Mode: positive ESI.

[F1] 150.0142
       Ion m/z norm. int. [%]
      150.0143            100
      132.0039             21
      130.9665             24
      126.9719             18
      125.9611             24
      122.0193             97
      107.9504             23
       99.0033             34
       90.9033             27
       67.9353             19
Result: Reads as inorganic or metal-containing ion. A better scan would help confirm this. tR 11 s.

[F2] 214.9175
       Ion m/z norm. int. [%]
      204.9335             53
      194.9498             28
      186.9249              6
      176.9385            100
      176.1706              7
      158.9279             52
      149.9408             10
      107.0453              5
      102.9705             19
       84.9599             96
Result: Reads as inorganic or metal-containing ion. tR 12 s.

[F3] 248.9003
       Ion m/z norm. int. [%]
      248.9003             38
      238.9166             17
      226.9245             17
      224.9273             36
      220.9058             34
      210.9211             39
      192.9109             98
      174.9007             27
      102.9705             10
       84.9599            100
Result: Reads as inorganic or metal-containing ion. tR 13 s.

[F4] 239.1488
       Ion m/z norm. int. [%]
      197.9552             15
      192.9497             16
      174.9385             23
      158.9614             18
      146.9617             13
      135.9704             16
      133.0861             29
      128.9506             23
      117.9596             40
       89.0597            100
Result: Tentatively pentaethylene glycol, OCCOCCOCCOCCOCCO (C10H22O6, [M+H]+). Much of the strong signal is not assigned to this ion. tR 14 s.

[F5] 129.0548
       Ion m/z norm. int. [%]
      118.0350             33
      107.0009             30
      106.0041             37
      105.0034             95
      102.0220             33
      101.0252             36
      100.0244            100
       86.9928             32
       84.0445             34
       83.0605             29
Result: Best ion formula, uncertain: C6H9O3+. Much of the strong signal is not assigned to this ion. tR 14 s.

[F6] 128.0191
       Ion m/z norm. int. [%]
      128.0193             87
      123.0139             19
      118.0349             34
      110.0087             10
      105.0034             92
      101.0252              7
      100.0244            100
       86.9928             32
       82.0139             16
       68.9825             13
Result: Reads as magnesium adduct ion (MgC3H6NO3+). tR 15 s.

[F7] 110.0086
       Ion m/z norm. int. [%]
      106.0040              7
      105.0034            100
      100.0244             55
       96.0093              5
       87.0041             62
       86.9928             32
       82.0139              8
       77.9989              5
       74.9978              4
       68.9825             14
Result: Reads as magnesium adduct ion (MgC3H4NO2+). tR 15 s.

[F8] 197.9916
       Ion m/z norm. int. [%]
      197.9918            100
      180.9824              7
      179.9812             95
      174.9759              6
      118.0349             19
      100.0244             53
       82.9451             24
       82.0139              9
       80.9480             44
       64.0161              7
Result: Mass differences fit H2O to 179.9812, SO3 to 118.0349. tR 15 s.

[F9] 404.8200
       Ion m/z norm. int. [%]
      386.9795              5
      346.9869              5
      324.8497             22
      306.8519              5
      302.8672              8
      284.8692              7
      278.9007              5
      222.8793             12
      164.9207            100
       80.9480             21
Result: Reads as inorganic or metal-containing ion. tR 16 s.

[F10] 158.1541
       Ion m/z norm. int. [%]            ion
      158.1540            100 C9H20NO+ (precursor)
      136.0011              9
      123.1168              6 C9H15+ (loss of H2O + NH3)
      117.9905             12
      112.9668              3
      102.0914              5 C5H12NO+ (loss of C4H8)
       99.9799              2
       85.0649              2 C5H9O+ (loss of C4H11N)
       84.9598              4
       58.0656             25 C3H8N+ (loss of C6H12O)
Result: C9H20NO+; most likely C9H19NO as [M+H]+. No structure assigned. tR 16 s.
Possible structures for C9H19NO [M+H]+ (probability): 2,2,6,6-Tetramethyl-4-piperidinol, CC1(C)CC(O)CC(C)(C)N1 (52%); not listed (48%)

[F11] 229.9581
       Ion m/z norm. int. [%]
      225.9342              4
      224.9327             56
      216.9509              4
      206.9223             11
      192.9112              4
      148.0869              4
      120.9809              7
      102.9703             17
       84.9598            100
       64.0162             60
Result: Reads as inorganic or metal-containing ion. tR 16 s.

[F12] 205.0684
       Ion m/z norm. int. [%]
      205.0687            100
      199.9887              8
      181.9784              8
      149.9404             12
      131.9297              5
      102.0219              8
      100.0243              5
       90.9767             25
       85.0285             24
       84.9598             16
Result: Ion formula C6H14NaO6+; adduct and structure open. A better scan would help confirm this. tR 17 s.

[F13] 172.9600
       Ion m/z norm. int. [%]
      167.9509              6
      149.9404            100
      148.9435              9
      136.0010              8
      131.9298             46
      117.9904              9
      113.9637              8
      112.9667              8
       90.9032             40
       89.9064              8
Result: Reads as inorganic or metal-containing ion. tR 17 s.

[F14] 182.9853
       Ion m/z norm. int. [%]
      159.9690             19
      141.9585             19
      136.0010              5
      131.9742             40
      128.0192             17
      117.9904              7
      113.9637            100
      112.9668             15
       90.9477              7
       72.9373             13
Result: Reads as inorganic or metal-containing ion. tR 17 s.

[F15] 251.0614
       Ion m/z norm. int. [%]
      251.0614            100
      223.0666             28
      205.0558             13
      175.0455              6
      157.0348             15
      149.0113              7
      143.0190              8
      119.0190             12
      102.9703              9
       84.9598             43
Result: Mass differences fit CO to 223.0666, CH2O2 to 205.0558, C5H8O4 to 119.0190. tR 17 s.

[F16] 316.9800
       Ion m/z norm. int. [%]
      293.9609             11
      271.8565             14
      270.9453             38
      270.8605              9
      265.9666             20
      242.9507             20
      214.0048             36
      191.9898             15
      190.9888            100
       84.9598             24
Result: Reads as inorganic or metal-containing ion. A better scan would help confirm this. tR 17 s.

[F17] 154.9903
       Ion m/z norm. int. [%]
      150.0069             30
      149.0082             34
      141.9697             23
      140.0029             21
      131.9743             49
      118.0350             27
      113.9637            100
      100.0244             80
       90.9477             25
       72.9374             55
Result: Reads as inorganic or metal-containing ion. A better scan would help confirm this. tR 18 s.

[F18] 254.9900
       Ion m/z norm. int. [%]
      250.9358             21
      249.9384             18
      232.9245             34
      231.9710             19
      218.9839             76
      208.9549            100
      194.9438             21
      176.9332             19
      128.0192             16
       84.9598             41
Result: Reads as inorganic or metal-containing ion. A better scan would help confirm this. tR 18 s.

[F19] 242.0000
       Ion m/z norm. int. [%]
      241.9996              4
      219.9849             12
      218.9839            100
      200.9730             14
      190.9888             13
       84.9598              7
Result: Reads as inorganic or metal-containing ion. tR 18 s.

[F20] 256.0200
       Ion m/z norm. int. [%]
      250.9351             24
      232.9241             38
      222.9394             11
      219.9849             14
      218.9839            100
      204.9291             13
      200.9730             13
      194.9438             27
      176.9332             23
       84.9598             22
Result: Reads as inorganic or metal-containing ion. tR 18 s.

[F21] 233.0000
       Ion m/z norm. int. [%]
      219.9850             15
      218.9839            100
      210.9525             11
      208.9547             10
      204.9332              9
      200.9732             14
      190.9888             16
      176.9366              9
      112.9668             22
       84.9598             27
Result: Reads as inorganic or metal-containing ion. tR 19 s.

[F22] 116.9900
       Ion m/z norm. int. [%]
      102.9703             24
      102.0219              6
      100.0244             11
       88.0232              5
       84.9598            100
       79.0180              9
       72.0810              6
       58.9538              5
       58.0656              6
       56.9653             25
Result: Reads as inorganic or metal-containing ion. tR 19 s.

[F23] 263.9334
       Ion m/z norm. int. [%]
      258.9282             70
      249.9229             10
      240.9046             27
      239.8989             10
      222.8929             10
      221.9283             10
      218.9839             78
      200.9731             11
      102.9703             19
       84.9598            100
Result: Reads as inorganic or metal-containing ion. tR 19 s.

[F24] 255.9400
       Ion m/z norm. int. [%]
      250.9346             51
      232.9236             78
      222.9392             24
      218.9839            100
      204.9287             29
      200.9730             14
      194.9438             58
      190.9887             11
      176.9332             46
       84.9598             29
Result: Reads as inorganic or metal-containing ion. tR 19 s.

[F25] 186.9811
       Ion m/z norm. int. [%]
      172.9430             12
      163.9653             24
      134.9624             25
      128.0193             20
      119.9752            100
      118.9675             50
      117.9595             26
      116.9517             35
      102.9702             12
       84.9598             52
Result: Reads as inorganic or metal-containing ion. tR 20 s.

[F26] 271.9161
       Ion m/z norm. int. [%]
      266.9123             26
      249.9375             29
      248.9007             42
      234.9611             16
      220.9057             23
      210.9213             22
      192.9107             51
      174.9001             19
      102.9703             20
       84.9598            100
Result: Reads as inorganic or metal-containing ion. tR 20 s.

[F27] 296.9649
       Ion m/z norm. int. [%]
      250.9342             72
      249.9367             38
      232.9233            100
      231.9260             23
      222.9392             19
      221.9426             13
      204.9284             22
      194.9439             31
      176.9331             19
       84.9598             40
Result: Reads as inorganic or metal-containing ion. tR 20 s.

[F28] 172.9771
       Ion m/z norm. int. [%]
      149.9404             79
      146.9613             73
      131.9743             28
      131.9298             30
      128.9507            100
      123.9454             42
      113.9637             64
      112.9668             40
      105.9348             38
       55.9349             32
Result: Reads as inorganic or metal-containing ion. tR 20 s.

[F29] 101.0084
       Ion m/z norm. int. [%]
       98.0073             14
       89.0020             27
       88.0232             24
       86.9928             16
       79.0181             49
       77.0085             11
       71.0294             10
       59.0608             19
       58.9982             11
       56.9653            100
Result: Mass differences fit C2H2O to 58.9982. tR 20 s.

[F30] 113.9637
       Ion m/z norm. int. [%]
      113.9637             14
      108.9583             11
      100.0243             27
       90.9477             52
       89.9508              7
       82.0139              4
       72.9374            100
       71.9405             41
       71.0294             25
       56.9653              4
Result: Reads as inorganic or metal-containing ion. tR 21 s.

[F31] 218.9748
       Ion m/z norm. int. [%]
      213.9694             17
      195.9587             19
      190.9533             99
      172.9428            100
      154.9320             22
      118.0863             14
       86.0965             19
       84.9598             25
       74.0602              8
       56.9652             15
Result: Reads as inorganic or metal-containing ion. tR 22 s.

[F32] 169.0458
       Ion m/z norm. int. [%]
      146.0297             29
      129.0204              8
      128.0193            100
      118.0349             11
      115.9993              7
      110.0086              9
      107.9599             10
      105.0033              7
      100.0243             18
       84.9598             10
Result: Reads as magnesium adduct ion (MgC5H9N2O3+). tR 22 s.

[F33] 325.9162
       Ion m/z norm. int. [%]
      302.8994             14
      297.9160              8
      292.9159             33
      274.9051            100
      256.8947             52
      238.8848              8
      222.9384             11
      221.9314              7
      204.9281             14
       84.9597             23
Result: Reads as inorganic or metal-containing ion. tR 23 s.

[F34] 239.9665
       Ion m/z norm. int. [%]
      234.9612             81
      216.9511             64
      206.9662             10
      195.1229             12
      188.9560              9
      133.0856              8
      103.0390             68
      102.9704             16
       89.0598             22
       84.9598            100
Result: Reads as calcium adduct ion (CaC3H6NO9+). tR 23 s.

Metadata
Source given for the study: environmental samples
Instrument: Q Exactive
Preparation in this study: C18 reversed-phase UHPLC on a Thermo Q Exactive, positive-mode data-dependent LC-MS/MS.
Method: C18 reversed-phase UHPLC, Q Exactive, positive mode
Project: EMP 500 Metabolomics
